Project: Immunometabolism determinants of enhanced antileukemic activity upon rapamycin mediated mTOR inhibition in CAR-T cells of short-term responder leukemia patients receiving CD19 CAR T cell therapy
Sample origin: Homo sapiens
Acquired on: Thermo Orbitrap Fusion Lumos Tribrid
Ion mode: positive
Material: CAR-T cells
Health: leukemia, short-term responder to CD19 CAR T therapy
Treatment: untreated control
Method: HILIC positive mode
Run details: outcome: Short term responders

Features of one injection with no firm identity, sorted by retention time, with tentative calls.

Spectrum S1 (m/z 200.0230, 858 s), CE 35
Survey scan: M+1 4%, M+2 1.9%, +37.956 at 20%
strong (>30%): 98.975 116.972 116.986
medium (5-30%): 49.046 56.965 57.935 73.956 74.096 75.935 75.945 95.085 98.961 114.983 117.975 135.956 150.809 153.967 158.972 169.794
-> Reads as inorganic or metal-containing ion.

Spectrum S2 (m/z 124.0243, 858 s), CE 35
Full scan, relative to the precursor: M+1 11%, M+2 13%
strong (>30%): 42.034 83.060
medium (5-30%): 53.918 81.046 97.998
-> No confident formula. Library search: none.

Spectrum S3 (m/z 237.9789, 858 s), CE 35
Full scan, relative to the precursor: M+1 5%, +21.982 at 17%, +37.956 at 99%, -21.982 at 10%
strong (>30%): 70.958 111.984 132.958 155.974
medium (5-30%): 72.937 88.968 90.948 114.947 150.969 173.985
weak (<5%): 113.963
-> Reads as inorganic or metal-containing ion.

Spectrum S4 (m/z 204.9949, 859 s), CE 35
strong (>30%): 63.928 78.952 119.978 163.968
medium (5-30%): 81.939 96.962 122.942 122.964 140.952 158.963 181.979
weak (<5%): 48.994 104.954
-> Reads as inorganic or metal-containing ion.

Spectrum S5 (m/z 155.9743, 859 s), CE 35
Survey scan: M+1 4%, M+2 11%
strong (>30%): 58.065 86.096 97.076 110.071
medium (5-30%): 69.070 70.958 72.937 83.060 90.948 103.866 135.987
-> No confident formula. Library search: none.

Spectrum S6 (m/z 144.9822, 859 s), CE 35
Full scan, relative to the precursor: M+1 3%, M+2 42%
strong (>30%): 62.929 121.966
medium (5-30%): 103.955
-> Reads as inorganic or metal-containing ion.

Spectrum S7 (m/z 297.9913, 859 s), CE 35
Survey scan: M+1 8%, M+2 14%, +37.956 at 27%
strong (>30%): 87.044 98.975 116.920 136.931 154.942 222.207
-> Reads as inorganic or metal-containing ion.

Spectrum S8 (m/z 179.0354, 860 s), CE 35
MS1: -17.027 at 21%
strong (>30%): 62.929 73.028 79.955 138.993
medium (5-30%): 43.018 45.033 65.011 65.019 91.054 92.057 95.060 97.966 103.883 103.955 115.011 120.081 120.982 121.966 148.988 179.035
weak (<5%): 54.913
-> By mass alone: 91.054 C7H7+, 73.028 C3H5O2+, 45.033 C2H5O+, 43.018 C2H3O+. No confident formula. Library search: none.
